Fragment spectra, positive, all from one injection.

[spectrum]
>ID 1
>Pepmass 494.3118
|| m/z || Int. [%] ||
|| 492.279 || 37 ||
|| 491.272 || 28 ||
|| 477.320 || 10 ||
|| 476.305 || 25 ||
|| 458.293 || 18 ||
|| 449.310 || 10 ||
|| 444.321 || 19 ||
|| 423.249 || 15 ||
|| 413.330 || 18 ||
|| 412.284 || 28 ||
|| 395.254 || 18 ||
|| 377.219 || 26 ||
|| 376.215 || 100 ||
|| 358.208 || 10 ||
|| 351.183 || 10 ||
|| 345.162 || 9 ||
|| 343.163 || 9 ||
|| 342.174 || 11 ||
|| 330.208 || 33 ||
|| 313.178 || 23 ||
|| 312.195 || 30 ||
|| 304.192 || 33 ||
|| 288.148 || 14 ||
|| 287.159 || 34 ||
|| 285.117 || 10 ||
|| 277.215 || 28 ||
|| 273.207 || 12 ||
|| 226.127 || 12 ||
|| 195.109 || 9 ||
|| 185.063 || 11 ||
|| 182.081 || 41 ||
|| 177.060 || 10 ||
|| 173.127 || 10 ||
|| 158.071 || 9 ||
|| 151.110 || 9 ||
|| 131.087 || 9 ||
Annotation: Best ion formula, uncertain: C27H44NO7+. Eluted at 181 s.

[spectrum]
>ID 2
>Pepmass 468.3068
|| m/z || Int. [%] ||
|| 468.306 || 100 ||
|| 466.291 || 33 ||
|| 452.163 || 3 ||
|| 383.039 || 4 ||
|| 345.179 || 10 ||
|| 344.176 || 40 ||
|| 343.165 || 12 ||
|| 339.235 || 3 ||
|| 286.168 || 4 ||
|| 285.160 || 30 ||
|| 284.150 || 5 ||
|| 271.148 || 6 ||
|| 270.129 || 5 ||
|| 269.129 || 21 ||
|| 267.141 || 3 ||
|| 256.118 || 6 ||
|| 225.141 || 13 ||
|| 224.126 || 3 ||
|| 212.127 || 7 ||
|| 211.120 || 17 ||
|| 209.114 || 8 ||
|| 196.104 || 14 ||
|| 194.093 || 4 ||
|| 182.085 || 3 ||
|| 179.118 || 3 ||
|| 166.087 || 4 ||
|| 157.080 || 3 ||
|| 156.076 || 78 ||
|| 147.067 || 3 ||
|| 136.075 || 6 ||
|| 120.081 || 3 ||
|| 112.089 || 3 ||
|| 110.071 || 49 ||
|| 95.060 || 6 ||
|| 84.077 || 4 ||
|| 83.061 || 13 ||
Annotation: Best ion formula, uncertain: C24H42N3O6+. Eluted at 164 s.

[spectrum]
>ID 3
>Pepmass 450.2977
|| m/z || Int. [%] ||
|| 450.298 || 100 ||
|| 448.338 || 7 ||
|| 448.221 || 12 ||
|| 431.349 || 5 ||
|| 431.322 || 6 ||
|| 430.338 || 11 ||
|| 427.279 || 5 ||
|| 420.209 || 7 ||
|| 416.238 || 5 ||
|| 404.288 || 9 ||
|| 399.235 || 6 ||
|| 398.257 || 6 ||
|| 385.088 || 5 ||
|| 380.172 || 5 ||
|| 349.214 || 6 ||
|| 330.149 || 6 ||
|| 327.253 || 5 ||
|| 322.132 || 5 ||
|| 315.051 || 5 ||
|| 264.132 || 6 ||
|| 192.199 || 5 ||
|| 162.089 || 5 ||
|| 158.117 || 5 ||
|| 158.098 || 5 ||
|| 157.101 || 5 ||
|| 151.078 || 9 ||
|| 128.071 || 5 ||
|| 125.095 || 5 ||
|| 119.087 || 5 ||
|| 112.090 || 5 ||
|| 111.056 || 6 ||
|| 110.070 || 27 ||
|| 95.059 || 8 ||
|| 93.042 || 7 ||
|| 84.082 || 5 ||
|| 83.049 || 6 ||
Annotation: Low-mass fragments fit 157.101 C12H13+, 128.071 C6H10NO2+, 84.082 C5H10N+. Commonly read as 84.082 (lysine or pipecolate immonium), though other structures fit. No confident formula. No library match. Eluted at 172 s.

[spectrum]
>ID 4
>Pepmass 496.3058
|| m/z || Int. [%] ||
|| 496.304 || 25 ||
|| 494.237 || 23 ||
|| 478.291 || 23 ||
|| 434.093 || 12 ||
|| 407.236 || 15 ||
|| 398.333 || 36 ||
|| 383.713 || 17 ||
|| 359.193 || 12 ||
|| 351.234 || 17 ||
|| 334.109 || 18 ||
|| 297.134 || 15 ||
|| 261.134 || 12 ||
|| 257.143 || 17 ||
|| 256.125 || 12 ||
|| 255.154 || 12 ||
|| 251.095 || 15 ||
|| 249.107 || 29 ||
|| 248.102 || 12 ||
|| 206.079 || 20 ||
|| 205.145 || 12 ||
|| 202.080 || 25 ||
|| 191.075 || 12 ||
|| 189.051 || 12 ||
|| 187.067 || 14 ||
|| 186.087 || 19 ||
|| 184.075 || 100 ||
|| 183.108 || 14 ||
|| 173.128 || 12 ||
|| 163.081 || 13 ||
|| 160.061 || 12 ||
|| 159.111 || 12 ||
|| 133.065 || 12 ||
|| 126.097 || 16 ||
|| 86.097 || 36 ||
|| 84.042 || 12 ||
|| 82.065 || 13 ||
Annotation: Low-mass fragments fit 86.097 C5H12N+, 82.065 C5H8N+. No confident formula. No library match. Eluted at 170 s.

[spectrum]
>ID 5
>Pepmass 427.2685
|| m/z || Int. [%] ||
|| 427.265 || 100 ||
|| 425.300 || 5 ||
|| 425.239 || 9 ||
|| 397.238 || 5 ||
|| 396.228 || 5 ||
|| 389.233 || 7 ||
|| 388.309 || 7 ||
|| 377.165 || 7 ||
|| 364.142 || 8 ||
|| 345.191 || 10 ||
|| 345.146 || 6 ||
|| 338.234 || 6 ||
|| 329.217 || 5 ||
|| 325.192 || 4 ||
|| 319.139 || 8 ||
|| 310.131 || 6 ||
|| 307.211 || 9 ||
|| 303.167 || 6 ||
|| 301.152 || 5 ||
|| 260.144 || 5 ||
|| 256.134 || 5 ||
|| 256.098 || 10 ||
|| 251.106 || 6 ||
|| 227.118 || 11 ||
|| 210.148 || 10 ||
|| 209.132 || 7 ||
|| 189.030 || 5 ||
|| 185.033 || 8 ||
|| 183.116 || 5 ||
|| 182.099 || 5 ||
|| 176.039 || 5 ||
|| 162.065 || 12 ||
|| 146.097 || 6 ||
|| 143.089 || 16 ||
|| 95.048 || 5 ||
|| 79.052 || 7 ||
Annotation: Low-mass fragments fit 146.097 C10H12N+. No confident formula. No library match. Eluted at 185 s.

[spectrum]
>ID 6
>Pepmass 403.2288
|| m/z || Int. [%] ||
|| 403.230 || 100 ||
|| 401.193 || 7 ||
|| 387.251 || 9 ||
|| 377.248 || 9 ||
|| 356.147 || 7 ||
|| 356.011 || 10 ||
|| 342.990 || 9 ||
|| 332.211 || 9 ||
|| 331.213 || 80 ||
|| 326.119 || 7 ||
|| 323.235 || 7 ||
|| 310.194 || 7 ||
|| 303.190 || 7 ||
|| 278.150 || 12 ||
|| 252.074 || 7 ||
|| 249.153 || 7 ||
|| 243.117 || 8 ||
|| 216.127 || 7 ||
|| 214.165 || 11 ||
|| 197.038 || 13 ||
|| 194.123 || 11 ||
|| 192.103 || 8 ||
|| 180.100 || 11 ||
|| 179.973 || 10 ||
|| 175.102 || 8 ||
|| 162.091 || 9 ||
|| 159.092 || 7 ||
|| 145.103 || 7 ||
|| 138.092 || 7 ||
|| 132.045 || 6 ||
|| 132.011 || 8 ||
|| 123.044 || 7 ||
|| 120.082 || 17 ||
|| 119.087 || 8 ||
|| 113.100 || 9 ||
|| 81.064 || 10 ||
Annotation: Low-mass fragments fit 138.092 C8H12NO+. No confident formula. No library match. Eluted at 177 s.

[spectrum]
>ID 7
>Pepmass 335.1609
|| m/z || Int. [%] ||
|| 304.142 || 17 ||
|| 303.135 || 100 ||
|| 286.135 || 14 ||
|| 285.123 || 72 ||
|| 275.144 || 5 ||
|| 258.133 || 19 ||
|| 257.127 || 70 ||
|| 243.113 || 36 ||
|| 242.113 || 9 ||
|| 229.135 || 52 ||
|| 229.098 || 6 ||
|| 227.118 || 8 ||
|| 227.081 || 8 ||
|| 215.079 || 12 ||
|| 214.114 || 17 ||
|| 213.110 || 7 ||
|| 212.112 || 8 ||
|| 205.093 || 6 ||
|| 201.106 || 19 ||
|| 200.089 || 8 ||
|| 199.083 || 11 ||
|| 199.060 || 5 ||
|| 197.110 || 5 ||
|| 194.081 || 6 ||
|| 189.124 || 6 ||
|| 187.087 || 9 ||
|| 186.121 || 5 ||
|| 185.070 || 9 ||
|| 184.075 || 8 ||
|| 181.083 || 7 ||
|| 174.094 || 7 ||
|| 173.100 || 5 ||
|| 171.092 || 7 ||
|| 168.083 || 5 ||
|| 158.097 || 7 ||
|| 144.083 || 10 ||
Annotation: Losses from the precursor: CH4O to 303.135. Ion C17H23N2O5+, likely [M+H]+ of C17H22N2O5; structure open. (p = 0.72). Eluted at 168 s.

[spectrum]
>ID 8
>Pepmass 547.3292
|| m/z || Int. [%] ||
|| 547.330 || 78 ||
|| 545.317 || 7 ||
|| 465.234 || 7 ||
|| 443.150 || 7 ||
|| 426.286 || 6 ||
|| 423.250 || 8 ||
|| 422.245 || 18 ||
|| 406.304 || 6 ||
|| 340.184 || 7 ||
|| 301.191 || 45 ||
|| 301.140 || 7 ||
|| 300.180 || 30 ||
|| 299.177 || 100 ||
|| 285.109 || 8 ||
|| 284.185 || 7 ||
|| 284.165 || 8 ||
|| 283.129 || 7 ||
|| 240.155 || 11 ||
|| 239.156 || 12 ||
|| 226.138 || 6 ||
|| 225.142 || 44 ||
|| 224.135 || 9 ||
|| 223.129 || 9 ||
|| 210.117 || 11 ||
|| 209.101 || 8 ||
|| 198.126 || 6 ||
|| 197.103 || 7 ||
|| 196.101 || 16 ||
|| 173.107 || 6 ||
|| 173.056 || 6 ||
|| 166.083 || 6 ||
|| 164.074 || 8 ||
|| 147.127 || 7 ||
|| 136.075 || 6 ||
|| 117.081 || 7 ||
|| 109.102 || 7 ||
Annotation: Low-mass fragments fit 173.107 C11H13N2+, 109.102 C8H13+. No confident formula. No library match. Eluted at 182 s.

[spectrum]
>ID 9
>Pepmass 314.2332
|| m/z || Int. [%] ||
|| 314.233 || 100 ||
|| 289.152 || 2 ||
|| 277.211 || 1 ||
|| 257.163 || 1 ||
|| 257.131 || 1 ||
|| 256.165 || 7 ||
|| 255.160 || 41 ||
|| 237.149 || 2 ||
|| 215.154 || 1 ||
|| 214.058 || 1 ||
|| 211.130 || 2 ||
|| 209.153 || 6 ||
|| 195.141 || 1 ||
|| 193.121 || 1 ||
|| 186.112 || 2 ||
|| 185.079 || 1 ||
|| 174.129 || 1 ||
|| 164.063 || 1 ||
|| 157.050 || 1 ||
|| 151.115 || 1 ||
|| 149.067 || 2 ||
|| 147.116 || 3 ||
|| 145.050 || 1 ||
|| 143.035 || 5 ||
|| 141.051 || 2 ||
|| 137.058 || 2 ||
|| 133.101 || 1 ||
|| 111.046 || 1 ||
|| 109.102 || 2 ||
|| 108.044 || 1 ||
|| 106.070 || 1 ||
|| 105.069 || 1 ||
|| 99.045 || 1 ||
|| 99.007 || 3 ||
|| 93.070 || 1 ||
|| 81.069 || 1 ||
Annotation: Losses from the precursor: C3H9N to 255.160. Best ion formula, uncertain: C17H32NO4+. (p = 0.56). Eluted at 184 s.

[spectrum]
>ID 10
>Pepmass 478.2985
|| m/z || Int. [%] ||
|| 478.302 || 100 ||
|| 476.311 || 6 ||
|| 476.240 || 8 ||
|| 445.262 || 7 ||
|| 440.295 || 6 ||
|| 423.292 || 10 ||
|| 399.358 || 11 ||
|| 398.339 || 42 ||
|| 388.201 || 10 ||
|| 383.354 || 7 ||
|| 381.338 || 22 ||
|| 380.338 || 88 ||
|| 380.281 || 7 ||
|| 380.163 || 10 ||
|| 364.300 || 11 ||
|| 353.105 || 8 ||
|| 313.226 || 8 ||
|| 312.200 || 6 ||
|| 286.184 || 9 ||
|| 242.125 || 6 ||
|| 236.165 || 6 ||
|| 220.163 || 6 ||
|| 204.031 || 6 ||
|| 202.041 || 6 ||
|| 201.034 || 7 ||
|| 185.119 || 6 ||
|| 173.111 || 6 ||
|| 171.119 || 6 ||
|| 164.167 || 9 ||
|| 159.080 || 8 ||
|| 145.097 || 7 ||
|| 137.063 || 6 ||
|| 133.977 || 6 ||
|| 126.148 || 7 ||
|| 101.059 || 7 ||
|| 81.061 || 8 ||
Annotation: Losses from the precursor: SO3 to 398.339. No confident formula. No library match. Eluted at 180 s.

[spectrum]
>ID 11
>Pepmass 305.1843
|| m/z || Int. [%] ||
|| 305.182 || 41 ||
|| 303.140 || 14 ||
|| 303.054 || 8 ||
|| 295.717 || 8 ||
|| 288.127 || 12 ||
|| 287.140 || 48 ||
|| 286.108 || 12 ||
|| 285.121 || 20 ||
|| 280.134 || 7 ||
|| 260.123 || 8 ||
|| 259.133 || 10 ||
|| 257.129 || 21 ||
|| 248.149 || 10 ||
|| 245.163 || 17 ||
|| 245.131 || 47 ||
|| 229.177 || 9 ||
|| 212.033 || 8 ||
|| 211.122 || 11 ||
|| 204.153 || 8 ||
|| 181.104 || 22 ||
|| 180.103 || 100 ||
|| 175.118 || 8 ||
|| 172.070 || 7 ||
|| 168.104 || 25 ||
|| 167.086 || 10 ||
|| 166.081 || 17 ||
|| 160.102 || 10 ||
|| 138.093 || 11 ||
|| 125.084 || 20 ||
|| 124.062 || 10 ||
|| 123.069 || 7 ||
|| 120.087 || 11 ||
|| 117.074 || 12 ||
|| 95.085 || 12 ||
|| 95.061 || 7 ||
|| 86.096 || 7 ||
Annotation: Losses from the precursor: C2H4O2 to 245.163. Ion formula C17H25N2O3+; adduct and structure open. A better scan would help confirm this. Eluted at 162 s.

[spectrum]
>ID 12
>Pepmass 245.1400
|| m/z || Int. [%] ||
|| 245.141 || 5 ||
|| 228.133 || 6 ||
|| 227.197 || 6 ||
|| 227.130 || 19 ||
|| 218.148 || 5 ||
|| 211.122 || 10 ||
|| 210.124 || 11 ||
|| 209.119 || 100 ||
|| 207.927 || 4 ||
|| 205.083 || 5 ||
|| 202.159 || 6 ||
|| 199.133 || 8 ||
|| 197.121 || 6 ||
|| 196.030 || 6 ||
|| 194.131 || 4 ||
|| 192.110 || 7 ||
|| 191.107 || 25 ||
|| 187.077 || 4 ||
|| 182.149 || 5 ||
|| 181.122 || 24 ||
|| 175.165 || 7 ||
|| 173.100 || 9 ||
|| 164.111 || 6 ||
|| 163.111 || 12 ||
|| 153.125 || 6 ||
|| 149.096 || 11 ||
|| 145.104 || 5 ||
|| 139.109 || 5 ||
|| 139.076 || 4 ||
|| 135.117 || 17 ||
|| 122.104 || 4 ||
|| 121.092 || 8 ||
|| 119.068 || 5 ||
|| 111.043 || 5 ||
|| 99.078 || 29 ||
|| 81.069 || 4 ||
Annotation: Losses from the precursor: H2O to 227.130, 2 H2O to 209.119. Ion formula C12H21O5+; adduct and structure open. A better scan would help confirm this. Eluted at 174 s.

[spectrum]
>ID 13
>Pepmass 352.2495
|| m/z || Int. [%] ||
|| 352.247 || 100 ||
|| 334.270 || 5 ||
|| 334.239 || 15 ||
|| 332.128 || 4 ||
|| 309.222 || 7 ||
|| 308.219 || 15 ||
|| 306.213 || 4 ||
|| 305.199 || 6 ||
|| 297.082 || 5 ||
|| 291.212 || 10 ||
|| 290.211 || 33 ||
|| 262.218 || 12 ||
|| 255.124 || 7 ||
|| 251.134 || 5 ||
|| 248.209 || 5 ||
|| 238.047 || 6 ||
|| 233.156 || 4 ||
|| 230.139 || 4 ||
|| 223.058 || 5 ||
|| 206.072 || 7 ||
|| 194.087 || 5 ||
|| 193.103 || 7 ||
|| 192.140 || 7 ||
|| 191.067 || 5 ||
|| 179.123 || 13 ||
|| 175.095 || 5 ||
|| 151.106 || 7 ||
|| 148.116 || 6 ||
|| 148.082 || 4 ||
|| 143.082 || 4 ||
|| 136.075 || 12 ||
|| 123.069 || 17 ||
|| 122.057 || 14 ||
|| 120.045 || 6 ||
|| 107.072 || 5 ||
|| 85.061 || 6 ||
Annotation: Losses from the precursor: H2O to 334.239. Best ion formula, uncertain: C20H34NO4+. Eluted at 174 s.

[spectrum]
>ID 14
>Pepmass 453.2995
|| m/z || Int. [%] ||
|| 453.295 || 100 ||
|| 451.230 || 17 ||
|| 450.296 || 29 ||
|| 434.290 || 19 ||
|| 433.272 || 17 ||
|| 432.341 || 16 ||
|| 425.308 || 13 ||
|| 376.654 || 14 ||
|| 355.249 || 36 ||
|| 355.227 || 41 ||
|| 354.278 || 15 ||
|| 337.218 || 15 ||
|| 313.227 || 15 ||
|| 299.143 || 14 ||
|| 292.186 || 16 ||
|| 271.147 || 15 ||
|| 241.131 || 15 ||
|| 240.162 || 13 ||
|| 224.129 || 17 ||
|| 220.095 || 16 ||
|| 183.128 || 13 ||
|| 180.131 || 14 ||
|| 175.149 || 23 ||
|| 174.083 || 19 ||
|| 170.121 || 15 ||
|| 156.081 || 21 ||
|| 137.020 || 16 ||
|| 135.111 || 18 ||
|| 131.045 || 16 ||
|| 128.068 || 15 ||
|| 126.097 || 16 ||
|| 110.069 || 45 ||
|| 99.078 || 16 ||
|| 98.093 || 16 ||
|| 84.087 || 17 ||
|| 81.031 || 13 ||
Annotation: Best ion formula, uncertain: C27H42NaO4+. Another ion of the same compound would help confirm this. Some main peaks are unassigned, so the spectrum may be mixed. Eluted at 178 s.

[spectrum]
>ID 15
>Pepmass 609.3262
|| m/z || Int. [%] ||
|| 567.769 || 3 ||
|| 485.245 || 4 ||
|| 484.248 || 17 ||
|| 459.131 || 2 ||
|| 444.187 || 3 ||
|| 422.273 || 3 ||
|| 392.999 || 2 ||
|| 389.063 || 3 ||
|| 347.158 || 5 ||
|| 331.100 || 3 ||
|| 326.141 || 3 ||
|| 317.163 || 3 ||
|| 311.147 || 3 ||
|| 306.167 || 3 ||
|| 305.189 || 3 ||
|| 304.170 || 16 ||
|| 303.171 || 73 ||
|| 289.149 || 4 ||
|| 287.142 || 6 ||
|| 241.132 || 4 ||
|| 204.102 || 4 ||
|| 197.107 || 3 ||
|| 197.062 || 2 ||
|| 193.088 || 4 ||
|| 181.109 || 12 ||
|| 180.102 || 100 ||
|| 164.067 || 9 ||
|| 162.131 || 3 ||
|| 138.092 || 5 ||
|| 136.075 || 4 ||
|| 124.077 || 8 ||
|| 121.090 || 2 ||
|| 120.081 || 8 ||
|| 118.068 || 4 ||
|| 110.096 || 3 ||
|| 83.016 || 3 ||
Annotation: Ion C33H45N4O7+, likely [M+H]+ of C33H44N4O7; structure open. Class: Tetrapyrroles and derivatives. A better scan would help confirm this. (p = 0.81). Eluted at 181 s.
Ranked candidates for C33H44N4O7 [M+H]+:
- 25% CCC1=C(C)C(Cc2[nH]c(Cc3[nH]c(CC4NC(=O)C(C)=C4CCO)c(C)c3CCC(=O)O)c(CCC(=O)O)c2C)NC1=O
- 3% CC=C1C(=O)NC(Cc2[nH]c(Cc3[nH]c(=CC4NC(=O)C(C)C4CC)c(=CO)c3CCC(=O)O)c(CCC(=O)O)c2C)C1C
- 3% CCC1C(=O)NC(Cc2[nH]c(Cc3[nH]c(C=C4NC(=O)C(C)C4CC)c(C)c3CCC(=O)O)c(CCC(=O)O)c2C)C1=CO
- 69% none of these

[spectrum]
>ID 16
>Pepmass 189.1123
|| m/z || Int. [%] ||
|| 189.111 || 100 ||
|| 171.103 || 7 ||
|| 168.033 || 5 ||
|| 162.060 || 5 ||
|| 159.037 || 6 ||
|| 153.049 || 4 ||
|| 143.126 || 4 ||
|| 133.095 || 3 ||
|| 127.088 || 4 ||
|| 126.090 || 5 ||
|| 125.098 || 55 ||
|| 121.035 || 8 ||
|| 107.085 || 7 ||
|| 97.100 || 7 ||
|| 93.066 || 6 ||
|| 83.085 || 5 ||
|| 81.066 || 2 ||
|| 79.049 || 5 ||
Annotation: Ion C9H17O4+, likely [M+H]+ of C9H16O4; structure open. Eluted at 161 s.
